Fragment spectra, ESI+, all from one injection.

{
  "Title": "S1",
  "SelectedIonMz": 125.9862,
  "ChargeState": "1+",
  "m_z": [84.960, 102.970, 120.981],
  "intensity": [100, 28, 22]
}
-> Likely calcium adduct ion: CaC3H4NO2+. Confidence 0.65. Eluted at 11.0 min.

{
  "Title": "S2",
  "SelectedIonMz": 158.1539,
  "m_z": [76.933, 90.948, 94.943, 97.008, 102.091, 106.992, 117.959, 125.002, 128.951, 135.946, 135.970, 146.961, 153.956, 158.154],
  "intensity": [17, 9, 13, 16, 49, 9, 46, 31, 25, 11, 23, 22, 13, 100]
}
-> Likely formula C9H19NO ([M+H]+, ion C9H20NO+). Some main peaks are unassigned, so the spectrum may be mixed. Eluted at 11.1 min.

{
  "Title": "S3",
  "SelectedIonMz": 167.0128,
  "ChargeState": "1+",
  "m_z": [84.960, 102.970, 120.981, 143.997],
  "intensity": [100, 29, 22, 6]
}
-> Likely inorganic or metal-containing ion. Confidence 0.80. Eluted at 11.1 min.

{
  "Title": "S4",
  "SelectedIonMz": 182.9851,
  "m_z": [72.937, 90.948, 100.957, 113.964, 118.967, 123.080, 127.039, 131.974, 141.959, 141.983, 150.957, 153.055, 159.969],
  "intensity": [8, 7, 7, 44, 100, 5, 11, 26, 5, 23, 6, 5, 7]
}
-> Likely inorganic or metal-containing ion. Confidence 0.80. Eluted at 10.7 min.

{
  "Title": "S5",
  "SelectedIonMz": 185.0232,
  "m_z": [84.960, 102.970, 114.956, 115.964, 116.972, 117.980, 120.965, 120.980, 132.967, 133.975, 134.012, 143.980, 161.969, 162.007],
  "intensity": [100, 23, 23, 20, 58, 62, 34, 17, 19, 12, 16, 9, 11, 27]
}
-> Likely inorganic or metal-containing ion. Confidence 0.80. Eluted at 10.5 min.

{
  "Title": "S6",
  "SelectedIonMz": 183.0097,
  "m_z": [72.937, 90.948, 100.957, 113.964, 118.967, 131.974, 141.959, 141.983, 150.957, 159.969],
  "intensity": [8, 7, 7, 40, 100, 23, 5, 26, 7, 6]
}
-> Likely inorganic or metal-containing ion. Confidence 0.80. Eluted at 11.2 min.

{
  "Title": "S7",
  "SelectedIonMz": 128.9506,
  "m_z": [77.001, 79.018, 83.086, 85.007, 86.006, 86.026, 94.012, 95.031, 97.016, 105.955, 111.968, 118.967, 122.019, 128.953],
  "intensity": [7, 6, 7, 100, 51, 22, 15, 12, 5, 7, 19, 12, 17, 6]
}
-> No formula scored well. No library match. Eluted at 11.2 min.

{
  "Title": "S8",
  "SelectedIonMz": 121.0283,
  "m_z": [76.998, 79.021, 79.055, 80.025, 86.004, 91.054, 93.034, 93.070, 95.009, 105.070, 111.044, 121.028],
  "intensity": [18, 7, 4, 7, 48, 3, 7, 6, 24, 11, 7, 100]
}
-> Best ion formula, uncertain: C7H5O2+. This spectrum alone may not be enough to confirm it. Eluted at 11.1 min.

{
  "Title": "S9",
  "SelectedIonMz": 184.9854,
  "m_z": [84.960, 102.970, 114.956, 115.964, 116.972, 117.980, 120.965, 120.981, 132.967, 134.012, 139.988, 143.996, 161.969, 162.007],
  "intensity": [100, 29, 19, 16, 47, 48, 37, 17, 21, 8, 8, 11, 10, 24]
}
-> Likely inorganic or metal-containing ion. Confidence 0.80. Eluted at 10.7 min.

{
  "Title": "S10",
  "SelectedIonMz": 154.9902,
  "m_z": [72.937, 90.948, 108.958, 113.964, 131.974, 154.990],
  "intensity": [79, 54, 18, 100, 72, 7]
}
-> Likely inorganic or metal-containing ion. Confidence 0.80. Eluted at 11.0 min.

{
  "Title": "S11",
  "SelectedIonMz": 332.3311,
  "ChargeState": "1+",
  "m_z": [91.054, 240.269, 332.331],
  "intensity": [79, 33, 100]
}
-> [M]+ of C23H42N; a weak lead is Benzyl-dimethyl-tetradecylammonium, CCCCCCCCCCCCCC[N+](C)(C)Cc1ccccc1 or something close to it. Likely class: Benzene and substituted derivatives. Confidence 0.58. Eluted at 10.7 min.
Ranked candidates: Benzyl-dimethyl-tetradecylammonium, CCCCCCCCCCCCCC[N+](C)(C)Cc1ccccc1 as [M]+: 0.58; N-benzylhexadecan-1-amine, CCCCCCCCCCCCCCCCNCc1ccccc1 as [M+H]+: 0.04; Piptamine(antibiotic), CCCCCCCCCCCCCCCN(C)Cc1ccccc1 as [M+H]+: 0.04; something else: 0.34
Peaks: 91.054 C7H7+; 240.269 C16H34N+ loss of C7H8; 332.331 C23H42N+ (precursor)

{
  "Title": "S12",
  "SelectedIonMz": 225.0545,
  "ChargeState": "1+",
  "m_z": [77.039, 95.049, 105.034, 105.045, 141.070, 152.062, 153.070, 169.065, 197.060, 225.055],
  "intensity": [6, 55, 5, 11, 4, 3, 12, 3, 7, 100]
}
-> Ion formula C14H9O3+; adduct and structure open. Eluted at 10.6 min.

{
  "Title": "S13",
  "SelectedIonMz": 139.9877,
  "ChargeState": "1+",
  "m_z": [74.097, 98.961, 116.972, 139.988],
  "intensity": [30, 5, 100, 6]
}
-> Likely inorganic or metal-containing ion. Confidence 0.80. Eluted at 10.6 min.

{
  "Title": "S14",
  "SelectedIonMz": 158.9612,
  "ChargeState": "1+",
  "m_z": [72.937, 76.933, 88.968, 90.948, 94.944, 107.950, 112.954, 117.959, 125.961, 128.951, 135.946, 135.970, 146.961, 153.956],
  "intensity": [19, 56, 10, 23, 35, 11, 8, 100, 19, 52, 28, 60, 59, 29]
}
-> Likely inorganic or metal-containing ion. Confidence 0.80. Eluted at 11.0 min.

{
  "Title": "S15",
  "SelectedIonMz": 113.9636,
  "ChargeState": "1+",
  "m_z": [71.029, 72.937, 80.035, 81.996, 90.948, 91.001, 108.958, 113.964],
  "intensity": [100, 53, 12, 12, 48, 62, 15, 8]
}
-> Likely iron adduct ion: FeC2H4NO+. Confidence 0.97. Eluted at 11.1 min.

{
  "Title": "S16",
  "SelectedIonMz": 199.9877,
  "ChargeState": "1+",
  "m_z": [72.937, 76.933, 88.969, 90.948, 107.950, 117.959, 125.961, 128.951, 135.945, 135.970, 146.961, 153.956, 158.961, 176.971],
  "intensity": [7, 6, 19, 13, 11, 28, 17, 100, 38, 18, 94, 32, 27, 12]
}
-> Likely inorganic or metal-containing ion. Confidence 0.80. Eluted at 10.8 min.

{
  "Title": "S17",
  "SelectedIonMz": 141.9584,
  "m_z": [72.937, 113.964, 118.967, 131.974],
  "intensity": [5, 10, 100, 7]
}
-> Likely chromium adduct ion: CrC2H4NO3+. Confidence 0.67. Eluted at 10.8 min.

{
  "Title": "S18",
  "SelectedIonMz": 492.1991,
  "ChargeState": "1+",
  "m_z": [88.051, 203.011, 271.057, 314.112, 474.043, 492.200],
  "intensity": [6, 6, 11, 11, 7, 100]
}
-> Likely formula C26H31NO7 ([M+Na]+, ion C26H31NNaO7+). Confidence 0.72. Eluted at 10.6 min.
Peaks: 271.057 C13H12NaO5+; 314.112 C16H19NaO5+•; 492.200 C26H31NNaO7+ (precursor)

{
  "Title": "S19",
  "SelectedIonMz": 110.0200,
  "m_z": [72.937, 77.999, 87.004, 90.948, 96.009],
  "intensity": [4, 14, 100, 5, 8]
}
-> Likely magnesium adduct ion: MgC2H4N3O+. Confidence 0.92. Eluted at 10.9 min.

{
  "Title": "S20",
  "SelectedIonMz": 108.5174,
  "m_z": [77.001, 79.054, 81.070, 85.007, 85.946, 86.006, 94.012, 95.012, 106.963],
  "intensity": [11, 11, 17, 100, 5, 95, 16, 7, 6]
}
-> No formula scored well. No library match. Eluted at 10.6 min.

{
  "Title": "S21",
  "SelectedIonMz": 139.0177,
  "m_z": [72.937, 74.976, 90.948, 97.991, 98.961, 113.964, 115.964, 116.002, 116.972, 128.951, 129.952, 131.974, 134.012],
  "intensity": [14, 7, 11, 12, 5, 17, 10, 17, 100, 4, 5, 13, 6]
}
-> Likely inorganic or metal-containing ion. Confidence 0.80. Eluted at 11.1 min.

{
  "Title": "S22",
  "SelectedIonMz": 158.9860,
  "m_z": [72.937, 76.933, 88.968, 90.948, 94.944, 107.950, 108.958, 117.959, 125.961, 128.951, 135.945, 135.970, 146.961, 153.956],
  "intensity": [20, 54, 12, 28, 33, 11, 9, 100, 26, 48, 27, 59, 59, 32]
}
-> Likely inorganic or metal-containing ion. Confidence 0.80. Eluted at 10.6 min.

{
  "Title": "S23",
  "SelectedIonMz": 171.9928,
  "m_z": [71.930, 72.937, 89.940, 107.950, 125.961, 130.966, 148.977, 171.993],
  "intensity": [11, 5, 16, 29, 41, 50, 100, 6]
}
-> Likely inorganic or metal-containing ion. Confidence 0.80. Eluted at 11.1 min.

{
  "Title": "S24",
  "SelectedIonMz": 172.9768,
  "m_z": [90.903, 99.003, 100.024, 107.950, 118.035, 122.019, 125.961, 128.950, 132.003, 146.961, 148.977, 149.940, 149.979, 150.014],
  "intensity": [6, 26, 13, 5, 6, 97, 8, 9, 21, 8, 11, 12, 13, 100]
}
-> Likely inorganic or metal-containing ion. Confidence 0.80. Eluted at 10.8 min.

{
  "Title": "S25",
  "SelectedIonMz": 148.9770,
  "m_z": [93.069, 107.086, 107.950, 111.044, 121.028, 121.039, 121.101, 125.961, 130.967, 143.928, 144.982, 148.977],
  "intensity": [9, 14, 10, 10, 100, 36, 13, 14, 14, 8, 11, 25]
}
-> Losses from the precursor: H2O to 130.967. No formula scored well. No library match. Eluted at 10.9 min.

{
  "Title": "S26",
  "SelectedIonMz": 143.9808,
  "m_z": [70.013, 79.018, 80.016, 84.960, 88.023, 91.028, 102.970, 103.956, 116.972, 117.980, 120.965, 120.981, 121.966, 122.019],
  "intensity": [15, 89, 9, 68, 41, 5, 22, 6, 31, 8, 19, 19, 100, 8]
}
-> Likely inorganic or metal-containing ion. Confidence 0.80. Eluted at 10.5 min.

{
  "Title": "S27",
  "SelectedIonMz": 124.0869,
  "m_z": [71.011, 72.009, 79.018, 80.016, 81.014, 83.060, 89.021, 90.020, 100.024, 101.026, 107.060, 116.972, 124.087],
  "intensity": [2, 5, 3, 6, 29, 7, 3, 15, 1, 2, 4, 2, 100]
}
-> Best ion formula, uncertain: C6H10N3+. Eluted at 10.8 min.

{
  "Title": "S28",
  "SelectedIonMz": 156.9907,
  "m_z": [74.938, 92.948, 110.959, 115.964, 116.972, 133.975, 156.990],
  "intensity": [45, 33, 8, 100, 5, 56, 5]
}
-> Likely inorganic or metal-containing ion. Confidence 0.80. Eluted at 11.0 min.

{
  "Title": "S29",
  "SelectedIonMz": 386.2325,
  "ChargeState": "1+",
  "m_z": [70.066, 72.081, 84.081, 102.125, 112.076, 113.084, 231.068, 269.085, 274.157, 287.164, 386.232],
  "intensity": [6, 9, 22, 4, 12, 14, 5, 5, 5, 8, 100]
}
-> Best ion formula, uncertain: C23H32NO4+. Confidence 0.79. Eluted at 10.9 min.
Peaks: 70.066 C4H8N+; 72.081 C4H10N+; 84.081 C5H10N+; 112.076 C6H10NO+; 274.157 C17H22O3+•; 287.164 C18H23O3+ loss of C5H9NO; 386.232 C23H32NO4+ (precursor)

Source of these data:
Mass spectrometer: Q Exactive
Study design: A mixture of natural products from the NIH collection was analysed by LC-MS on a Q Exactive.
Preparation in this study: Natural products mixture analysed on a Q Exactive with a 10 cm C18 column.
Material: NIH natural products mixture
Method: Q Exactive, C18 column 10 cm
Data set: NIH NP mixture UV
